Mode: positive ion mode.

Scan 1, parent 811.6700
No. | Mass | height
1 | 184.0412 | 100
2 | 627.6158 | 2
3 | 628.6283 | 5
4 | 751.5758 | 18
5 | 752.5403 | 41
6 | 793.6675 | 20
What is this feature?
Ion C47H92N2O6P+, likely [M+H]+ of C47H91N2O6P; structure open. Likely class: Sphingolipids. A better scan would help confirm this. tR 22.0 min.

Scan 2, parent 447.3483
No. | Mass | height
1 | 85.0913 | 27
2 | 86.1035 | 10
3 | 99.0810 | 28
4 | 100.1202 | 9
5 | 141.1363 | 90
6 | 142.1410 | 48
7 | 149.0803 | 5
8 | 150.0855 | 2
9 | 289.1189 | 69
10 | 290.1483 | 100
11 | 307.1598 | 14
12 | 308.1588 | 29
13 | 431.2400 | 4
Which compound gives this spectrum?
Ion formula probably C28H47O4+. Some main peaks are unassigned, so the spectrum may be mixed. tR 22.5 min.

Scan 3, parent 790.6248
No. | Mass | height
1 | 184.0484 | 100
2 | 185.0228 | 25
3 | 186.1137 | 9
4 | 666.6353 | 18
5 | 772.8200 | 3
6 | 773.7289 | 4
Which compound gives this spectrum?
Ion formula probably C44H87NO8P+. What was isolated is the M+2 isotope of that ion. tR 22.0 min.

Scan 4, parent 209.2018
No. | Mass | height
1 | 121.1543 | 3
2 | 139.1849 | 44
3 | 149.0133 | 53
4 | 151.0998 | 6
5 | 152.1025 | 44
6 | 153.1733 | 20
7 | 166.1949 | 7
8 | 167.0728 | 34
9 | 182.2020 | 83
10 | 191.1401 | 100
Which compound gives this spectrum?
Ion formula C13H25N2+; adduct and structure open. A better scan would help confirm this. tR 22.6 min.

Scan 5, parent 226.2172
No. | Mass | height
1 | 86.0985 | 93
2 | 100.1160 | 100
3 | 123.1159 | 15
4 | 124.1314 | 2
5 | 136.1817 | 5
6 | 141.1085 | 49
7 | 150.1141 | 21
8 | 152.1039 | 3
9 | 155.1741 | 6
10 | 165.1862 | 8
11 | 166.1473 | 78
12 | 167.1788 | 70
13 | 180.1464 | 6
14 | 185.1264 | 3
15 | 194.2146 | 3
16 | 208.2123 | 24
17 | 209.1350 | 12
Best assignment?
Ion formula probably C14H28NO+. A better scan would help confirm this. tR 22.8 min.

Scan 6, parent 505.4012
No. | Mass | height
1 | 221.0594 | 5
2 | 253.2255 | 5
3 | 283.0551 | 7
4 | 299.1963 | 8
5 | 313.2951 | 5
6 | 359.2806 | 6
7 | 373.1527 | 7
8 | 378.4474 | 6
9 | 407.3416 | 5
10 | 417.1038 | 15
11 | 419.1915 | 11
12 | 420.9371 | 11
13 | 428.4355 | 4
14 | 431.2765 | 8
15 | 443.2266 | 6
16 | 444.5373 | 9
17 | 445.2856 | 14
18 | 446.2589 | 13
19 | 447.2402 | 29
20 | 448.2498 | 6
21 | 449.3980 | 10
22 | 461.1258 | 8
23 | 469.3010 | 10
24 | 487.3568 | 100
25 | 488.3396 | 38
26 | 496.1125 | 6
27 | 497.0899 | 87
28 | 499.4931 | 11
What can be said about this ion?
Ion formula probably C30H53N2O4+. A better scan would help confirm this. tR 22.6 min.

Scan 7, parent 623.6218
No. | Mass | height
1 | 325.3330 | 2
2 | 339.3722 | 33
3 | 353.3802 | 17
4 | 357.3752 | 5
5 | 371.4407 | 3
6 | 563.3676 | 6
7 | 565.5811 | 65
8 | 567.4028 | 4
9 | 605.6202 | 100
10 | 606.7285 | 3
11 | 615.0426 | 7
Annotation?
Likely inorganic or metal-containing ion. A better scan would help confirm this. tR 22.7 min.

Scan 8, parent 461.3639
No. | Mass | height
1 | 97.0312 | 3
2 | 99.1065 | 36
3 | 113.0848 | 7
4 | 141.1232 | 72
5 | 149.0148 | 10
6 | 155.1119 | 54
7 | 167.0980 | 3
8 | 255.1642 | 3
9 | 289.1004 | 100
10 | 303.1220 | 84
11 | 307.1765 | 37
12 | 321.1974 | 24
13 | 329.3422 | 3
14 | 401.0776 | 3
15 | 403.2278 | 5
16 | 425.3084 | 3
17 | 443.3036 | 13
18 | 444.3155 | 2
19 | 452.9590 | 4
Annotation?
Ion formula probably C29H49O4+. A better scan would help confirm this. Some main peaks are unassigned, so the spectrum may be mixed. tR 22.3 min.

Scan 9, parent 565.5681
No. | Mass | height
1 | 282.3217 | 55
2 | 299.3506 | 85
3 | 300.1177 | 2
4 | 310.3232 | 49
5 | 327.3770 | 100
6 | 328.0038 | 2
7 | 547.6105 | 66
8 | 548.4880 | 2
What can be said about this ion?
Ion formula C36H73N2O2+; adduct and structure open. A better scan would help confirm this. Some main peaks are unassigned, so the spectrum may be mixed. tR 22.7 min.

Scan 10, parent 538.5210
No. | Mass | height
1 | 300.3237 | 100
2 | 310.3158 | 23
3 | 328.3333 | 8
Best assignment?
Ion formula probably C34H68NO3+. tR 22.1 min.

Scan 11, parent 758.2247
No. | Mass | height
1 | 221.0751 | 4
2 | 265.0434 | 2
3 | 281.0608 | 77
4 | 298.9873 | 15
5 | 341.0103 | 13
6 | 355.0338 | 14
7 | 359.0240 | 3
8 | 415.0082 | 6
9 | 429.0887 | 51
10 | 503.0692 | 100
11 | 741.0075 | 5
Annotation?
Likely siloxane background ion. A better scan would help confirm this. tR 22.6 min.

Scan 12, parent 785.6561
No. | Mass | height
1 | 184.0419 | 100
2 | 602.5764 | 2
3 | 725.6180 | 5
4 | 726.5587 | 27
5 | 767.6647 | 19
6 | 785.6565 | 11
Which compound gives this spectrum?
Ion formula probably C45H90N2O6P+. A better scan would help confirm this. tR 21.9 min.

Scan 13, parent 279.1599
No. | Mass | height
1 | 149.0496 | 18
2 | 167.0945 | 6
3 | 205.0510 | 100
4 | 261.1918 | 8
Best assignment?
Ion formula C16H23O4+; adduct and structure open. A better scan would help confirm this. Some main peaks are unassigned, so the spectrum may be mixed. tR 22.5 min.

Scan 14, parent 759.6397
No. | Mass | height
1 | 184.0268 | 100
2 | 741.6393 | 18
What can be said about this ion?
Ion formula probably C43H88N2O6P+. tR 22.0 min.

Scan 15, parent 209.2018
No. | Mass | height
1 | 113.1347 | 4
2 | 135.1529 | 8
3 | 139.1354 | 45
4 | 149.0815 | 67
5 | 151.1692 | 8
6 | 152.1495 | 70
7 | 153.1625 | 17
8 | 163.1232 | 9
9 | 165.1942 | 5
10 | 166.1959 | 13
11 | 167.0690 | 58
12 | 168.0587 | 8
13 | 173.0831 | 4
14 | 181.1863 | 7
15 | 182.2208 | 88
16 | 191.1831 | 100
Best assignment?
Ion formula C13H25N2+; adduct and structure open. A better scan would help confirm this. tR 22.1 min.

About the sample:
Instrument: LTQ Velos ETD
This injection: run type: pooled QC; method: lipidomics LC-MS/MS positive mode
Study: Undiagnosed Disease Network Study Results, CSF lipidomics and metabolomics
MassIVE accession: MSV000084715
